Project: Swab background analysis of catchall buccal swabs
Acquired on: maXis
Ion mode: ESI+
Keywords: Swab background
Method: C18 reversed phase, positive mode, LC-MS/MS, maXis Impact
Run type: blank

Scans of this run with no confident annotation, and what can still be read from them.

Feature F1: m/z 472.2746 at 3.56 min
Very strong, 70-100% | 173.0818 [C8H13O4+]
Strong, 30-70% | 155.0713 [C8H11O3+], 172.0973 [C8H14NO3+], 254.1008 [C12H16NO5+]
Medium, 10-30% | 133.0858 [C6H13O3+], 177.1148, 217.1059 [C10H17O5+], 239.0911 [C12H15O5+], 261.1365, 305.1570
Weak, 0-10% | 111.0435 [C6H7O2+], 194.0767, 257.1013 [C12H17O6+], 438.4336
Annotation: Best ion formula, uncertain: C20H42NO11+.

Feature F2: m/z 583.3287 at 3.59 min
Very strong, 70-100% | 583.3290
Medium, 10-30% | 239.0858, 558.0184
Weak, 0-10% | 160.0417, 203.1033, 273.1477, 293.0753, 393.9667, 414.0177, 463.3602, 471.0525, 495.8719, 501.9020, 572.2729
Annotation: Best ion formula, uncertain: C25H52NaO13+. This ion alone may not settle the call.

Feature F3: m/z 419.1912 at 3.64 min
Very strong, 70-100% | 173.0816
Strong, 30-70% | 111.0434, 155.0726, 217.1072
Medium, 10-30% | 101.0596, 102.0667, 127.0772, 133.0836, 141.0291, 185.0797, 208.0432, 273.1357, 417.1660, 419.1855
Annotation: Precursor loses C6H10O4 to 273.1357. Low-mass fragments fit 127.0772 C7H11O2+.

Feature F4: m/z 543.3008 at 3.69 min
Very strong, 70-100% | 155.0707 [C8H11O3+], 173.0807 [C8H13O4+]
Strong, 30-70% | 217.1070 [C10H17O5+], 261.1338 [C12H21O6+]
Medium, 10-30% | 111.0445 [C6H7O2+], 133.0859 [C6H13O3+]
Weak, 0-10% | 89.0590 [C4H9O2+], 127.0749 [C7H11O2+], 156.0737, 174.0836, 199.0989 [C10H15O4+], 236.0796, 262.1382, 305.1577 [C14H25O7+]
Annotation: [M+H]+ of C24H46O13; best candidate, uncertain: O=C(O)CCCCC(=O)OCCOCCOCCOCCOCCOCCOCCOCCOCCO. Class: Hydroxy acids and derivatives.
Possible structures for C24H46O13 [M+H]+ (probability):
  O=C(O)CCCCC(=O)OCCOCCOCCOCCOCCOCCOCCOCCOCCO, p=51%
  none of these, p=49%

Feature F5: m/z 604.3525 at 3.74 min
Very strong, 70-100% | 173.0815 [C8H13O4+], 261.1336 [C12H21O6+]
Strong, 30-70% | 155.0709 [C8H11O3+], 217.1071 [C10H17O5+]
Medium, 10-30% | 89.0593 [C4H9O2+], 111.0444 [C6H7O2+], 133.0857 [C6H13O3+], 174.0840, 177.1116 [C8H17O4+], 262.1365, 305.1584 [C14H25O7+], 481.2639
Weak, 0-10% | 349.1852, 587.3238 [C26H51O14+ (loss of NH3)]
Annotation: Tentatively O=C(O)CCCCC(=O)OCCOCCOCCOCCOCCOCCOCCOCCOCCOCCO or a related isomer (C26H50O14, [M+NH4]+).
Possible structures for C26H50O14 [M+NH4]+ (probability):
  O=C(O)CCCCC(=O)OCCOCCOCCOCCOCCOCCOCCOCCOCCOCCO, p=43%
  none of these, p=57%

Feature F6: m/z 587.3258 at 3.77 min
Very strong, 70-100% | 155.0704 [C8H11O3+]
Strong, 30-70% | 173.0821 [C8H13O4+], 261.1329 [C12H21O6+], 585.2643
Medium, 10-30% | 111.0457 [C6H7O2+], 133.0855 [C6H13O3+], 156.0757, 217.1060 [C10H17O5+], 218.1116, 262.1375, 305.1585 [C14H25O7+], 558.0167
Weak, 0-10% | 89.0606 [C4H9O2+], 413.9760
Annotation: Best ion formula, uncertain: C26H51O14+.
Possible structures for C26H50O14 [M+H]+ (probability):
  O=C(O)CCCCC(=O)OCCOCCOCCOCCOCCOCCOCCOCCOCCOCCO, p=29%
  none of these, p=71%

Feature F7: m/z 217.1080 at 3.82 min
Very strong, 70-100% | 111.0442 [C6H7O2+], 155.0703 [C8H11O3+ (loss of C2H6O2)]
Strong, 30-70% | 113.0606 [C6H9O2+], 173.0806 [C8H13O4+ (loss of C2H4O)]
Medium, 10-30% | 83.0486 [C5H7O+], 99.0448 [C5H7O2+], 101.0599 [C5H9O2+], 127.0742 [C7H11O2+ (loss of C3H6O3)], 137.0594 [C8H9O2+ (loss of C2H8O3)], 156.0750
Weak, 0-10% | 112.0494, 129.0587, 174.0822, 217.1064 [C10H17O5+ (precursor)]
Annotation: Best ion formula, uncertain: C10H17O5+.

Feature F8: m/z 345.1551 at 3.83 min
Very strong, 70-100% | 155.0710 [C8H11O3+], 173.0815 [C8H13O4+]
Strong, 30-70% | 111.0442 [C6H7O2+]
Medium, 10-30% | 101.0604 [C5H9O2+], 217.1074 [C10H17O5+]
Weak, 0-10% | 83.0484 [C5H7O+], 112.0461, 113.0596 [C6H9O2+], 127.0751 [C7H11O2+], 129.0536 [C6H9O3+], 156.0740, 174.0853, 199.0978 [C10H15O4+], 218.1108
Annotation: Best ion formula, uncertain: C16H25O8+.

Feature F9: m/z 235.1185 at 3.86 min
Very strong, 70-100% | 101.0602, 111.0431, 155.0705
Strong, 30-70% | 173.0808
Medium, 10-30% | 83.0481, 99.0482, 102.0626, 115.0791, 156.0753
Weak, 0-10% | 103.0673, 112.0767, 138.9871, 166.9688, 174.9042
Annotation: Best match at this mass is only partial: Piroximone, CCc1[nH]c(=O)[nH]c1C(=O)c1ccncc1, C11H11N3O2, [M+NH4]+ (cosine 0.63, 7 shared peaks). Tentative formulas, best first: C10H19O6+ (49% of fragment height); C11H15N4O2+ (67% of fragment height). The first would be C10H18O6 as [M+H]+. If C10H19O6+: main product ions: 173.0808 C8H13O4+, 155.0705 C8H11O3+, 111.0431 C6H7O2+, 101.0602 C5H9O2+, 83.0481 C5H7O+.

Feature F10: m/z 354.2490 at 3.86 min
Very strong, 70-100% | 103.0757 [C5H11O2+]
Strong, 30-70% | 87.0446 [C4H7O2+], 129.0933
Medium, 10-30% | 85.0624, 88.0504, 104.0784, 131.0728, 133.0875 [C6H13O3+], 134.0877, 147.1023 [C7H15O3+], 177.1151, 230.1433
Weak, 0-10% | 175.1015, 182.0754
Annotation: C16H36NO7+; most likely C16H32O7 as [M+NH4]+. No structure assigned. This scan alone may not settle the call.

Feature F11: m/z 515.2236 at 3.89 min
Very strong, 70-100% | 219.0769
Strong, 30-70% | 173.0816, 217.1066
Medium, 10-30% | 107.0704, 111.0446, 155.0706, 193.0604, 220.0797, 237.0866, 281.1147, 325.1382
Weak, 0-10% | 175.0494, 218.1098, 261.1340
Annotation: Unknown.

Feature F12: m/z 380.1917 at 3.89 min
Very strong, 70-100% | 173.0809 [C8H13O4+ (*CCOC(=O)CCCCC(=O)O)]
Strong, 30-70% | 155.0705 [C8H11O3+], 217.1073 [C10H17O5+ (*CCOCCOC(=O)CCCCC(=O)O)]
Medium, 10-30% | 111.0435 [C6H7O2+]
Weak, 0-10% | 101.0618, 127.0739 [C7H11O2+], 156.0728, 163.0240 [C5H7O6+], 174.0883, 197.0291, 199.0947, 218.1102, 225.0647, 273.0648
Annotation: Likely O=C(O)CCCCC(=O)OCCOCCOC(=O)CCCCC(=O)O (C16H26O9, [M+NH4]+).
Possible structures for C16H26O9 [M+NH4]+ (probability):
  O=C(O)CCCCC(=O)OCCOCCOC(=O)CCCCC(=O)O, p=75%
  none of these, p=25%

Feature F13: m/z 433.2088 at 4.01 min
Very strong, 70-100% | 155.0714 [C8H11O3+]
Medium, 10-30% | 111.0447 [C6H7O2+], 173.0812 [C8H13O4+], 217.1084 [C10H17O5+], 433.2067 [C20H33O10+ (precursor)]
Weak, 0-10% | 83.0505 [C5H7O+], 101.0600, 113.0599, 127.0766 [C7H11O2+], 137.0611, 156.0750, 199.0964, 261.1340 [C12H21O6+], 389.1810 [C18H29O9+ (loss of C2H4O)]
Annotation: Tentatively 1,4,7,14,17,20-hexaoxacyclohexacosane-8,13,21,26-tetrone, O=C1CCCCC(=O)OCCOCCOC(=O)CCCCC(=O)OCCOCCO1 or a related isomer (C20H32O10, [M+H]+).
Possible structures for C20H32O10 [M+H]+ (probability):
  1,4,7,14,17,20-hexaoxacyclohexacosane-8,13,21,26-tetrone, O=C1CCCCC(=O)OCCOCCOC(=O)CCCCC(=O)OCCOCCO1, p=39%
  none of these, p=61%

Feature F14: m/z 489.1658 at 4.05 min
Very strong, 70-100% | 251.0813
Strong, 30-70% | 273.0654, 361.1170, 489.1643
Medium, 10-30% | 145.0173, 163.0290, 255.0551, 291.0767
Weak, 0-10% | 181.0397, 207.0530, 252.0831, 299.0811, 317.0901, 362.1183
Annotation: Tentative formulas, best first: C27H25N2O7+ (100% of fragment height).

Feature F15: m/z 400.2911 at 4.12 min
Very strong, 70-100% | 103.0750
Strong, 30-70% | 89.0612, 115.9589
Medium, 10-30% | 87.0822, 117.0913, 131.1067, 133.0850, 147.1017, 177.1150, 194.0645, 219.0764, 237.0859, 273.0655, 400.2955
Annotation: Low-mass fragments fit 89.0612 C4H9O2+, 87.0822 C5H11O+.

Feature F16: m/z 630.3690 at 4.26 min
Very strong, 70-100% | 155.0711 [C8H11O3+], 173.0816 [C8H13O4+], 261.1337 [C12H21O6+]
Strong, 30-70% | 217.1075 [C10H17O5+], 305.1593 [C14H25O7+]
Medium, 10-30% | 111.0442 [C6H7O2+], 133.0866 [C6H13O3+], 137.0598 [C8H9O2+], 156.0739, 199.0974 [C10H15O4+], 262.1360, 349.1858 [C16H29O8+], 613.3408 [C28H53O14+ (loss of NH3)], 630.3676 [C28H56NO14+ (precursor)]
Annotation: C28H56NO14+; most likely C28H52O14 as [M+NH4]+. No structure assigned.

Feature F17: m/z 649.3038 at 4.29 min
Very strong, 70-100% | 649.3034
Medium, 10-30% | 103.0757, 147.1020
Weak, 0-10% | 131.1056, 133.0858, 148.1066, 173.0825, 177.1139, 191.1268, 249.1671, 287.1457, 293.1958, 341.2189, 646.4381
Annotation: Tentative formulas, best first: C30H49O15+ (88% of fragment height).

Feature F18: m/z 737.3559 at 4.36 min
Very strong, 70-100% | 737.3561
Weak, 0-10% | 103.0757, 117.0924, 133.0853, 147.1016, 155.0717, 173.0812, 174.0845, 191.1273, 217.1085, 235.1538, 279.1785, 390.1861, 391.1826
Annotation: Not annotated.

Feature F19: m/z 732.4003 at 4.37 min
Very strong, 70-100% | 155.0707 [C8H11O3+], 173.0813 [C8H13O4+], 217.1081 [C10H17O5+], 389.1802 [C18H29O9+]
Strong, 30-70% | 261.1336 [C12H21O6+]
Medium, 10-30% | 133.0856 [C6H13O3+], 305.1591 [C14H25O7+], 345.1543 [C16H25O8+], 349.1846 [C16H29O8+], 390.1824, 433.2068, 477.2312, 481.2629 [C22H41O11+], 697.3612 [C32H57O16+ (loss of H2O + NH3)]
Annotation: Best ion formula, uncertain: C32H62NO17+.

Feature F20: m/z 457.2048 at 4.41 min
Very strong, 70-100% | 457.2042 [C20H34NaO10+ (precursor)]
Medium, 10-30% | 239.0891
Weak, 0-10% | 111.0438 [C6H7O2+], 155.0704 [C8H11O3+], 217.1080 [C10H17O5+], 237.0917, 240.0923, 257.0988 [C10H18NaO6+], 311.1450 [C14H24NaO6+], 329.1571, 455.1939
Annotation: C20H34NaO10+; most likely C20H34O10 as [M+Na]+. No structure assigned. This ion alone may not settle the call.

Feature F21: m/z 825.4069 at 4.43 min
Very strong, 70-100% | 825.4080 [C36H66NaO19+ (precursor)]
Weak, 0-10% | 103.0760 [C5H11O2+], 133.0851 [C6H13O3+], 147.1015 [C7H15O3+], 155.0721 [C8H11O3+], 173.0809 [C8H13O4+], 174.0821, 177.1122 [C8H17O4+], 217.1065, 261.1324, 262.1344, 385.2459 [C17H37O9+], 389.1799, 390.1821
Annotation: C36H66NaO19+; most likely C36H66O19 as [M+Na]+. No structure assigned. This ion alone may not settle the call.

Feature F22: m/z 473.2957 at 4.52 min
Very strong, 70-100% | 103.0757 [C5H11O2+]
Strong, 30-70% | 89.0605 [C4H9O2+], 471.2703, 471.7663
Medium, 10-30% | 83.0519, 100.0520, 111.0442 [C6H7O2+], 133.0872 [C6H13O3+], 147.1015 [C7H15O3+], 172.0974, 177.1118 [C8H17O4+], 239.0890 [C12H15O5+], 240.0957, 363.2017
Annotation: Best ion formula, uncertain: C21H45O11+.
Possible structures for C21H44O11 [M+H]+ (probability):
  COCCOCCOCCOCCOCCOCCOCCOCCOCCOCCO, p=40%
  CC(O)COCCOCCOCCOCCOCCOCCOCCOCCOCCO, p=6%
  none of these, p=54%

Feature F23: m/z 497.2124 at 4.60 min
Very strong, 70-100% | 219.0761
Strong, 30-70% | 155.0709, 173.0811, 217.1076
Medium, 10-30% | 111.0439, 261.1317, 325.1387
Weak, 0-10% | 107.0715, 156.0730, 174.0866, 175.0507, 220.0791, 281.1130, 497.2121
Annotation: Reads as magnesium adduct ion (MgC17H37N4O9S+).

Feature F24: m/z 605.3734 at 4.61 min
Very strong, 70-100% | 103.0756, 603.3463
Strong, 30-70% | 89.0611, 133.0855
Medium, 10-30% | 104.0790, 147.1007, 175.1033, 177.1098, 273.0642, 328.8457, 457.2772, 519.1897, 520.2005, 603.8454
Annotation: Likely COCCOCCOCCOCCOCCOCCOCCOCCOCCOCCOCCOCCOCCO (C27H56O14, [M+H]+).

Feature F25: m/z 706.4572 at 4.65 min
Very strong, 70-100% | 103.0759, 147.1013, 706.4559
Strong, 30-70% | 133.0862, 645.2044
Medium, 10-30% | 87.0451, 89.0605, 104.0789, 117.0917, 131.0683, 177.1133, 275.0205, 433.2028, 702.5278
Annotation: Low-mass fragments fit 89.0605 C4H9O2+, 87.0451 C4H7O2+.

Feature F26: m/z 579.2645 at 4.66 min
Very strong, 70-100% | 155.0711 [C8H11O3+], 173.0816 [C8H13O4+], 217.1077 [C10H17O5+]
Medium, 10-30% | 111.0442 [C6H7O2+], 174.0839, 218.1115, 389.1807 [C18H29O9+], 433.2064 [C20H33O10+]
Weak, 0-10% | 156.0740, 199.0980 [C10H15O4+], 261.1332 [C12H21O6+], 345.1538 [C16H25O8+], 390.1824, 434.2085
Annotation: C26H43O14+; most likely C26H42O14 as [M+H]+. No structure assigned.
Possible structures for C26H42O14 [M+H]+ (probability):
  O=C(O)CCCCC(=O)OCCOCCOC(=O)CCCCC(=O)OCCOCCOC(=O)CCCCC(=O)O (in silico), p=18%
  none of these, p=82%

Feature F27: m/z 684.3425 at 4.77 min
Very strong, 70-100% | 681.4033
Strong, 30-70% | 173.0804 [C8H13O4+], 217.1071 [C10H17O5+], 433.2052 [C20H33O10+], 682.4064
Medium, 10-30% | 155.0715 [C8H11O3+], 261.1328 [C12H21O6+], 389.1798 [C18H29O9+], 649.2997
Weak, 0-10% | 111.0451 [C6H7O2+], 187.0988, 199.0961 [C10H15O4+], 275.1530, 390.1911
Annotation: C30H54NO16+; most likely C30H50O16 as [M+NH4]+. No structure assigned. Class: Carboxylic acids and derivatives. This scan alone may not settle the call.

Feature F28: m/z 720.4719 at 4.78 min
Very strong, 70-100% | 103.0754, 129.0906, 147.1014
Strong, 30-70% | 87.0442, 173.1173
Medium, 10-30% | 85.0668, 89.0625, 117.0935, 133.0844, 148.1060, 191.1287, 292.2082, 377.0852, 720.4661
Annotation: Low-mass fragments fit 87.0442 C4H7O2+, 85.0668 C5H9O+.

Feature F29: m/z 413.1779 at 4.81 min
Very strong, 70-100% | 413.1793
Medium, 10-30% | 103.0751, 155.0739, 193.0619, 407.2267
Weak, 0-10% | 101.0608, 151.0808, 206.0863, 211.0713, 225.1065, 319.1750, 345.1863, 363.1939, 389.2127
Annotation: Composition C18H30NaO9+; not identified further. This ion alone may not settle the call.
